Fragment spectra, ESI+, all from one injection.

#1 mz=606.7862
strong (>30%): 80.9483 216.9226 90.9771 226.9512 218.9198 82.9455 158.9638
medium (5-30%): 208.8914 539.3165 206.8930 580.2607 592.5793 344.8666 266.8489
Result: Likely inorganic or metal-containing ion. Estimated probability 0.80. Elutes at 0.9 min.

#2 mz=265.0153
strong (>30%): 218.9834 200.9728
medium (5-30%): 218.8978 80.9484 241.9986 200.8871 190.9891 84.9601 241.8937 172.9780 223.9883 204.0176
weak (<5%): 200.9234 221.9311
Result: Likely metal adduct ion. Estimated probability 0.66. Elutes at 1.1 min.

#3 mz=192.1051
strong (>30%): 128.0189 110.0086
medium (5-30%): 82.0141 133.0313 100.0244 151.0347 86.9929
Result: Mass differences fit C3H9N to 133.0313. Ion formula C8H18NO2S+; adduct and structure open. This scan alone may not settle the call. Some main peaks are unassigned, so the spectrum may be mixed. Elutes at 1.1 min.

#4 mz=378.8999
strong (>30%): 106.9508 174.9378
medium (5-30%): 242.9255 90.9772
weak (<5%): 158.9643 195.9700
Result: Likely inorganic or metal-containing ion. Estimated probability 0.80. Elutes at 0.9 min.

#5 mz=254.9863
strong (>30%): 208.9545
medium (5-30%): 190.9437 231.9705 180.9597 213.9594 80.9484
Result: Likely inorganic or metal-containing ion. Estimated probability 0.80. Elutes at 1.1 min.

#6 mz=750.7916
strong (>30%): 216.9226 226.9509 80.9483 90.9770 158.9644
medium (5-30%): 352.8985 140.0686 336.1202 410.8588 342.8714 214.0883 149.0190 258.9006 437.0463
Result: Probably not a sample metabolite as such: salt cluster ion, C9H9O18Cl2Na12+. Estimated probability 0.92. Elutes at 0.8 min.

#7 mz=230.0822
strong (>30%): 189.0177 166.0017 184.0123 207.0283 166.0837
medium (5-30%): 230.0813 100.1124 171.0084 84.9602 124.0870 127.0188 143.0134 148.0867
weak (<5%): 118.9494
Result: No annotation. Elutes at 1.1 min.

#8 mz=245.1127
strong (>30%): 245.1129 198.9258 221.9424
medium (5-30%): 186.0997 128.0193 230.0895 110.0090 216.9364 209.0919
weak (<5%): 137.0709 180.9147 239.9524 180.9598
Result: Mass differences fit 2 H2O to 209.0919. Ion formula C10H17N2O5+; adduct and structure open. This scan alone may not settle the call. Elutes at 1.1 min.

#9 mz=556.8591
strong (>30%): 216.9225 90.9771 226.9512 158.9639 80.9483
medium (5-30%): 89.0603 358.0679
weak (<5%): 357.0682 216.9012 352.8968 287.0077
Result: Likely inorganic or metal-containing ion. Estimated probability 0.80. Elutes at 1.0 min.

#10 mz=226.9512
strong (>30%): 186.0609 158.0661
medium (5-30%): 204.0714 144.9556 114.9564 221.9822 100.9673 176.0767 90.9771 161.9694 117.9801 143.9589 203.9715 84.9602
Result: Likely inorganic or metal-containing ion. Estimated probability 0.65. Elutes at 1.1 min.

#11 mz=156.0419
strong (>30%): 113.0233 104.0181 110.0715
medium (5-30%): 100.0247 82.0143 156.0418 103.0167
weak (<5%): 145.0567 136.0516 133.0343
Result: No annotation. Elutes at 1.1 min.

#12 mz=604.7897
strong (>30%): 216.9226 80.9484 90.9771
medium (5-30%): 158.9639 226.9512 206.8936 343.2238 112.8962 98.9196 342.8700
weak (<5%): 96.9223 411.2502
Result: Likely inorganic or metal-containing ion. Estimated probability 0.80. Elutes at 0.9 min.

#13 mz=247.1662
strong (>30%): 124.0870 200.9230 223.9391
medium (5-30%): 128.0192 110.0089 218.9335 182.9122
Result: Best ion formula, uncertain: C12H19N6+. This ion alone may not settle the call. Some main peaks are unassigned, so the spectrum may be mixed. Elutes at 1.1 min.

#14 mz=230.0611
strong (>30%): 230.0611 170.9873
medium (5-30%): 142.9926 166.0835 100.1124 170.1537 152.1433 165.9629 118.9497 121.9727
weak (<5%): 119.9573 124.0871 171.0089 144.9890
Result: Mass differences fit C3H9N to 170.9873. Best ion formula, uncertain: C8H17KNO2S+. This ion alone may not settle the call. Estimated probability 0.65. Elutes at 1.0 min.

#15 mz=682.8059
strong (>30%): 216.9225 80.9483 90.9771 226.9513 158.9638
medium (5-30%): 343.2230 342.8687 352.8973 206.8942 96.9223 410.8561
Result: Likely inorganic or metal-containing ion. Estimated probability 0.80. Elutes at 0.9 min.

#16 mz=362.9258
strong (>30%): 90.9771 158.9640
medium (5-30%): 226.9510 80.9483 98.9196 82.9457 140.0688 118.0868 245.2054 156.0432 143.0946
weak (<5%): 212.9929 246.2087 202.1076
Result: Likely inorganic or metal-containing ion. Estimated probability 0.80. Elutes at 1.1 min.

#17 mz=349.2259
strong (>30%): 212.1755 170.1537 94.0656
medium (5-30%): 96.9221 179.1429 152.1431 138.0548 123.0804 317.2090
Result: Tentative formulas, best first: C15H33N4O3S+ 0.52. Top candidate: [M+H]+ of C15H32N4O3S. Under C15H33N4O3S+: main product ions: 212.1755 C11H22N3O+, 170.1537 C10H20NO+, 94.0656 C6H8N+. Elutes at 0.9 min.

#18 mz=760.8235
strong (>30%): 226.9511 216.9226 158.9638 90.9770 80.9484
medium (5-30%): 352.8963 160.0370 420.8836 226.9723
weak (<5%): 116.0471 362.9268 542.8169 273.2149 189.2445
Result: Probably not a sample metabolite as such: salt cluster ion, C10H10O20ClNa12+. Estimated probability 0.74. Elutes at 0.9 min.

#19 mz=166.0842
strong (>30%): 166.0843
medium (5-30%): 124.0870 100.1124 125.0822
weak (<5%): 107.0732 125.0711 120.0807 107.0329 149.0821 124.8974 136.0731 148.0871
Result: No annotation. Elutes at 1.0 min.

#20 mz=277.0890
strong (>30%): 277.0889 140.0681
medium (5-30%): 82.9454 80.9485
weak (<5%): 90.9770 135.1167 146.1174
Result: Ion formula C9H18NaO8+; adduct and structure open. This ion alone may not settle the call. Elutes at 0.9 min.

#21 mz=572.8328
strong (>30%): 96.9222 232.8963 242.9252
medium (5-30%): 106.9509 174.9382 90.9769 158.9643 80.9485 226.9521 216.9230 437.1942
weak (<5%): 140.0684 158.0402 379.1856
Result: Likely inorganic or metal-containing ion. Estimated probability 0.80. Elutes at 0.8 min.

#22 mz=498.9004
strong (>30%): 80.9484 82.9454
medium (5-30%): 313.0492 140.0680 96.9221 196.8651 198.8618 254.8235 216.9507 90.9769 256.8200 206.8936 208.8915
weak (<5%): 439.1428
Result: Likely inorganic or metal-containing ion. Estimated probability 0.80. Elutes at 1.1 min.

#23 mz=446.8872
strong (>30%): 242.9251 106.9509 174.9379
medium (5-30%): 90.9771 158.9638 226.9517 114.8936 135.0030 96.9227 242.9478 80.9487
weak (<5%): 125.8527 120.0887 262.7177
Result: Likely inorganic or metal-containing ion. Estimated probability 0.80. Elutes at 0.8 min.

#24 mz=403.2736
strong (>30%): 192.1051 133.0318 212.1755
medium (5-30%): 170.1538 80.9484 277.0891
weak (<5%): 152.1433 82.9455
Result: Tentative formulas, best first: C19H39N4O3S+ 0.48. Elutes at 0.8 min.

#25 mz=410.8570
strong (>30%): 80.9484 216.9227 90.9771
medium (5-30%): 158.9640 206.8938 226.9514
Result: Likely inorganic or metal-containing ion. Estimated probability 0.80. Elutes at 0.8 min.

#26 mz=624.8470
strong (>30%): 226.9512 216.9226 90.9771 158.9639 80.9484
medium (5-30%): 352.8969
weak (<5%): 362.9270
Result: Likely inorganic or metal-containing ion. Estimated probability 0.80. Elutes at 0.9 min.

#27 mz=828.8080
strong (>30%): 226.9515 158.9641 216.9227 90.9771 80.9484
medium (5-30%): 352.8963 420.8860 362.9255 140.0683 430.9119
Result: Probably not a sample metabolite as such: salt cluster ion, C11H11O22ClNa13+. Estimated probability 0.81. Elutes at 0.8 min.

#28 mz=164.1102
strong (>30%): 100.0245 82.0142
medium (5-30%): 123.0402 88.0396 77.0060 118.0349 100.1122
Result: Ion formula C7H18NOS+; adduct and structure open. This scan alone may not settle the call. Some main peaks are unassigned, so the spectrum may be mixed. Elutes at 1.1 min.

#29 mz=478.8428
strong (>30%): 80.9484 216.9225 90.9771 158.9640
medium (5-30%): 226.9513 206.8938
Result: Likely inorganic or metal-containing ion. Estimated probability 0.80. Elutes at 0.7 min.

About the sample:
Sample origin: Stachytarpheta cayennensis
Mass spectrometer: Q Exactive
This injection: extract: methanol-water (4:1); latitude and longitude as deposited: 21.65 N, 158.07 W; method: C18 reverse phase, positive mode, Q Exactive; material: plant
Study: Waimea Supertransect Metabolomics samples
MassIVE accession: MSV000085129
